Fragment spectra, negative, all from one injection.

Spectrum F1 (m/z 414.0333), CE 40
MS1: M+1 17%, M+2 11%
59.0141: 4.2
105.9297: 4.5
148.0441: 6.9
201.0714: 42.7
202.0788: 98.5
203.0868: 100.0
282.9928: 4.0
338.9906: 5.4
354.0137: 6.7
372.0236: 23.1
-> Probably not a sample metabolite as such: copper adduct ion, CuC12H19N2O10-. Elutes at 2.7 min.

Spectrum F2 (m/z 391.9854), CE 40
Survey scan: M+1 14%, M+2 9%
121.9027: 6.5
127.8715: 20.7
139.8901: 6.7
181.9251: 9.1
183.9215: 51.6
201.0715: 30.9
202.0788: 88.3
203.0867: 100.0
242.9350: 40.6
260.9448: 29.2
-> Candidate ion formulas, none certain: C13H10BrF3N3O3- (score 0.26, explains 66%). Elutes at 2.7 min.

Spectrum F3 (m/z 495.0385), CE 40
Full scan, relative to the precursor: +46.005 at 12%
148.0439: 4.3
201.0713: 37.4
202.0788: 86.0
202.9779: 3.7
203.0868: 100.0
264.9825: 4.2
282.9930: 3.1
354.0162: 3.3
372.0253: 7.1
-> Candidate ion formulas, none certain: C23H10F3N4O4S- (score 0.13, explains 93%). Elutes at 2.7 min.

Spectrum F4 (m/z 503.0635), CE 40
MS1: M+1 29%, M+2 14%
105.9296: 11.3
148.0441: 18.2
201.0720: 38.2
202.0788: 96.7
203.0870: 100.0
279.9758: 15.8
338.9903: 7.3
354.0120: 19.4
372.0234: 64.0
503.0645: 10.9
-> Probably not a sample metabolite as such: copper adduct ion, CuC15H26N3O10S-. Elutes at 2.7 min.

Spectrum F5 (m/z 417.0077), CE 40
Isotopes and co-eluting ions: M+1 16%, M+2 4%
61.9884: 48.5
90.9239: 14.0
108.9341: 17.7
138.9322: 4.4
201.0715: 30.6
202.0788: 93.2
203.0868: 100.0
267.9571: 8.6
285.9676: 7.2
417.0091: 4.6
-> Candidate ion formulas, none certain: C14H15N2O7P2S- (score 0.10, explains 70%). Elutes at 2.7 min.

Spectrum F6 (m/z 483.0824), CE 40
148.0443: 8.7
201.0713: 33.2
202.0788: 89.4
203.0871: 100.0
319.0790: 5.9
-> Candidate ion formulas, none certain: C18H19N4O10S- (score 0.51, explains 80%). The first would be C18H20N4O10S as [M-H]-. Under C18H19N4O10S-: main product ions: 319.0790 C11H15N2O9-, 148.0443 C5H10NO2S-. Elutes at 2.7 min.

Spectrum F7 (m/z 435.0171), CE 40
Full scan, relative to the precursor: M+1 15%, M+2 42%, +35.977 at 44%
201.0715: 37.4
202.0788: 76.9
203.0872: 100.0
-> Candidate ion formulas, none certain: C16H12N4O7PS- (score 0.16, explains 85%). Elutes at 2.7 min.

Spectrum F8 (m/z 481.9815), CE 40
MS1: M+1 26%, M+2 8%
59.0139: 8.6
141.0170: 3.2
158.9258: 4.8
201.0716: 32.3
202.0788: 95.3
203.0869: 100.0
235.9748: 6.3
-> Probably not a sample metabolite as such: copper adduct ion, CuC15H17NO11S-. Elutes at 2.9 min.

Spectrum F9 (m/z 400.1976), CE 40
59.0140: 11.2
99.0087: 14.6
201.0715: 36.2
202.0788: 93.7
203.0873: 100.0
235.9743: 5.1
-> Candidate ion formulas, none certain: C19H30NO8- (score 0.94, explains 84%). Under C19H30NO8-: assigned ions: 99.0087 C4H3O3-, 59.0140 C2H3O2-. The spectrum may be mixed. Elutes at 3.0 min.

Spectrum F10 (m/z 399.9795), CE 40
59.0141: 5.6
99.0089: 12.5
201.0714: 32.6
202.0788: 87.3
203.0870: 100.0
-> Fragments with one fitting formula: 99.0089 C4H3O3-, 59.0141 C2H3O2-. The spectrum may be mixed. Elutes at 3.0 min.

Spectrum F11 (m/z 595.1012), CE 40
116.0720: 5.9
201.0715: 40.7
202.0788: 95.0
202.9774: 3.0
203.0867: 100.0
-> Fragments with one fitting formula: 116.0720 C5H10NO2-. Elutes at 3.0 min.

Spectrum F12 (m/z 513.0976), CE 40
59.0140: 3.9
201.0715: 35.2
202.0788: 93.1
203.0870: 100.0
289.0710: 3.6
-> Probably not a sample metabolite as such: copper adduct ion, CuC18H30N2O9S-. Elutes at 3.0 min.

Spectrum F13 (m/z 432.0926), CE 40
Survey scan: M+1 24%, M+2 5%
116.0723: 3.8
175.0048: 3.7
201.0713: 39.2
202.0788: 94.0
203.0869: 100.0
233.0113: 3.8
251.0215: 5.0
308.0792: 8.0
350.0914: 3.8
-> Probably not a sample metabolite as such: copper adduct ion, CuC14H27NO10-. Elutes at 3.0 min.

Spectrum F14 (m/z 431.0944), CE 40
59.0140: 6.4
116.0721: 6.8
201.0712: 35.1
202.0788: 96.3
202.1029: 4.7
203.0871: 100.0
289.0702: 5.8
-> Fragments with one fitting formula: 116.0721 C5H10NO2-, 59.0140 C2H3O2-. Elutes at 3.0 min.

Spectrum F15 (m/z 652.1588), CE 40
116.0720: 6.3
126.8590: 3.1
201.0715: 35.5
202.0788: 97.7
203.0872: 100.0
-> Fragments with one fitting formula: 116.0720 C5H10NO2-. Elutes at 3.0 min.

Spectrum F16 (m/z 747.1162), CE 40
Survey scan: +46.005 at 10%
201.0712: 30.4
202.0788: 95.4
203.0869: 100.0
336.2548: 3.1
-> Not annotated. Elutes at 3.0 min.

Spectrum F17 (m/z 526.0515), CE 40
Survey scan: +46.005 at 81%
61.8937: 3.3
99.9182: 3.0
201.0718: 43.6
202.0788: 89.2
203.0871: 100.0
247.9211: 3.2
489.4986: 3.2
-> No confident match or formula. Elutes at 3.1 min.

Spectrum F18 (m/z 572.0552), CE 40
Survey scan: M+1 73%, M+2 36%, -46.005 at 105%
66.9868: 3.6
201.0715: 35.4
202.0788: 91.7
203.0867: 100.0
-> No annotation. Elutes at 3.1 min.

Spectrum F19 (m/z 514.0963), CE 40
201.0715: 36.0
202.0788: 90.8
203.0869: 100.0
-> Candidate ion formulas, none certain: C28H20NO7S- (score 0.38, explains 88%). The spectrum may be mixed. Elutes at 3.1 min.

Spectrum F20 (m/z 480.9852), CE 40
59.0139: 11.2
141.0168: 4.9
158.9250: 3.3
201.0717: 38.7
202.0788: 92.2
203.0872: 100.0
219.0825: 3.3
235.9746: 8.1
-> Probably not a sample metabolite as such: copper adduct ion, CuC16H17NO10Cl-. Elutes at 3.1 min.

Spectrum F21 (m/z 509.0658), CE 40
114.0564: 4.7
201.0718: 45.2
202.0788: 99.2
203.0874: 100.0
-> Probably not a sample metabolite as such: copper adduct ion, CuC18H26N2O9S-. Elutes at 3.2 min.

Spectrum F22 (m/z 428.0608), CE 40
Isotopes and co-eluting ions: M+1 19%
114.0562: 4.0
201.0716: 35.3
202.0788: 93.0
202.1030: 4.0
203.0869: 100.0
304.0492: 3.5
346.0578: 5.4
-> Probably not a sample metabolite as such: copper adduct ion, CuC14H23NO10-. Elutes at 3.2 min.

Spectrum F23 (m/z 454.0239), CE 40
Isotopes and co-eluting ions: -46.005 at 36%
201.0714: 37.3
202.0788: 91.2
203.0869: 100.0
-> Candidate ion formulas, none certain: C21H12NO9S- (score 0.18, explains 95%). Elutes at 3.2 min.

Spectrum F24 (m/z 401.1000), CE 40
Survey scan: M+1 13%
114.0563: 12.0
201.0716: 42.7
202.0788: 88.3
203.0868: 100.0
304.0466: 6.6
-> Fragments with one fitting formula: 114.0563 C5H8NO2-. Candidate ion formulas, none certain: C20H21N2O3S2- (score 0.37, explains 95%). Elutes at 3.2 min.

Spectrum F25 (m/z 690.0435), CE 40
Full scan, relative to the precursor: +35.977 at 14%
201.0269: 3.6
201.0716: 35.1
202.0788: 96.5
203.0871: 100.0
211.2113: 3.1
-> Candidate ion formulas, none certain: C24H20NO23- (score 0.40, explains 79%). Elutes at 3.2 min.

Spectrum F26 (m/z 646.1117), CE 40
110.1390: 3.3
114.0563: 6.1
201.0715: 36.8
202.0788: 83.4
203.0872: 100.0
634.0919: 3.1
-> Fragments with one fitting formula: 114.0563 C5H8NO2-. Elutes at 3.2 min.

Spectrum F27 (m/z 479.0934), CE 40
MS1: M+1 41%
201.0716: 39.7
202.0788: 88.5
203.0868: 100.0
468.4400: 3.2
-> Candidate ion formulas, none certain: C20H19N2O12- (score 0.17, explains 79%). Elutes at 3.2 min.

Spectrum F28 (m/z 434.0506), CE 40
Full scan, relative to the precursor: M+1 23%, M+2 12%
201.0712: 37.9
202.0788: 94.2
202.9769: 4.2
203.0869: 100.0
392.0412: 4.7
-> Candidate ion formulas, none certain: C22H17BrN3O2- (score 0.34, explains 90%). Elutes at 3.2 min.

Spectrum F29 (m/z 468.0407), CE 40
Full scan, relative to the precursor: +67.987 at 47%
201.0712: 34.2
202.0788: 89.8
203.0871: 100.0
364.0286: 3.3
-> Candidate ion formulas, none certain: C18H14NO14- (score 0.15, explains 87%). Elutes at 3.3 min.

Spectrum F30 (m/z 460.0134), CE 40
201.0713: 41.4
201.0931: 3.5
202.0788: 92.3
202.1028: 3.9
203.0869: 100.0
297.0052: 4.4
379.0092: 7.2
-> Probably not a sample metabolite as such: copper adduct ion, CuC17H19NO8S-. Elutes at 3.3 min.

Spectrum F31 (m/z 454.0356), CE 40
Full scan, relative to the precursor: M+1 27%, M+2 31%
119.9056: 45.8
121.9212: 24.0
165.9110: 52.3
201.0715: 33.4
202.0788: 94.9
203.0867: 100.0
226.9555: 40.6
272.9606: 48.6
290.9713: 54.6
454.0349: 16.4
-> Likely inorganic or metal-containing ion. Elutes at 3.3 min.

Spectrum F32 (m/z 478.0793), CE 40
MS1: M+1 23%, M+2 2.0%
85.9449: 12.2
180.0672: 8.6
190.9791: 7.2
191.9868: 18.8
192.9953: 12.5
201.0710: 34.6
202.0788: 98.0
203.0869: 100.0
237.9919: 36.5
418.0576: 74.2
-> Neutral losses: C2H4O2 to 418.0576. Elutes at 3.3 min.

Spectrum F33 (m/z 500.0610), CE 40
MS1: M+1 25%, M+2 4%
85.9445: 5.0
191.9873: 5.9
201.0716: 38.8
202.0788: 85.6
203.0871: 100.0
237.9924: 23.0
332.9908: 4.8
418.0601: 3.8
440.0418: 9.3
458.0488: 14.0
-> Probably not a sample metabolite as such: copper adduct ion, CuC18H21N4O9-. Elutes at 3.3 min.

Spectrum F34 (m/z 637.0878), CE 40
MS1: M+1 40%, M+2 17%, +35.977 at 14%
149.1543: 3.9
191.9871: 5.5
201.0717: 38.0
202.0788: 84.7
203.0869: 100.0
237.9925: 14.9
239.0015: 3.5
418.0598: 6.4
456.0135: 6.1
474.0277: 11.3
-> Unknown. Elutes at 3.3 min.

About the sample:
Instrument: Thermo Orbitrap Exploris 120
Run details: run type: pooled QC; material: Colon; chromatography: HILIC; Atlantis Premier BEH Z-HILIC Column (2.1 × 100 mm, 1.7 μm)
Data set: Metabolic Flux Analysis of Glycolysis and the Pentose Phosphate Pathway Using U-¹³C-Glucose Stable Isotope Tracing in WT type and TIGAR-knockout HIEC-6 cells
